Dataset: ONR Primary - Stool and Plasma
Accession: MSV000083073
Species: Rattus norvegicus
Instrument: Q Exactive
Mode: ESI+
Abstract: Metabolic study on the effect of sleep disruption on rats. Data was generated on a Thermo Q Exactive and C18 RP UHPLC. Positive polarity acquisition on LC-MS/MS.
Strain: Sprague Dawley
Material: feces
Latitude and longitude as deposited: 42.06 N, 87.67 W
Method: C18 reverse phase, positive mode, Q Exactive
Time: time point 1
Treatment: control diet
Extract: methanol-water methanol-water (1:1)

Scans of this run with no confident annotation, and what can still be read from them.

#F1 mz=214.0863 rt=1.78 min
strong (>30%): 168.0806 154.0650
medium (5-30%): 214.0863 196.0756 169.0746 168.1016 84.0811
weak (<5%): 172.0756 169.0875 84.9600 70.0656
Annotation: C13H12NO2+; most likely C13H11NO2 as [M+H]+. No structure assigned. Confidence 0.70.
Peak formulas, by exact mass: 154.0650: C11H8N+ | 168.0806: C12H10N+ | 172.0756: C11H10NO+ | 196.0756: C13H10NO+ | 214.0863: C13H12NO2+ (precursor)

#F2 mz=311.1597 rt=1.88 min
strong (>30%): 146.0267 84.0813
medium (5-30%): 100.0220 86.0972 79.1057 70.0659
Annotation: By mass alone: 86.0972 C5H12N+, 84.0813 C5H10N+, 70.0659 C4H8N+. Commonly read as 84.0813 (lysine or pipecolate immonium), 70.0659 (proline immonium), though other structures fit.

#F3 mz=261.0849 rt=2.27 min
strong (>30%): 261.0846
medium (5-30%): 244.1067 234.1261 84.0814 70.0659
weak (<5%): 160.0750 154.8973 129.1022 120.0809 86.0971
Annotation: Ion formula probably C11H14N2NaO4+. Another ion of the same compound would help confirm this. Confidence 0.89.
Peak formulas, by exact mass: 70.0659: C4H8N+ | 84.0814: C5H10N+ | 86.0971: C5H12N+ | 120.0809: C8H10N+ | 160.0750: C10H10NO+ | 261.0846: C11H14N2NaO4+ (precursor)
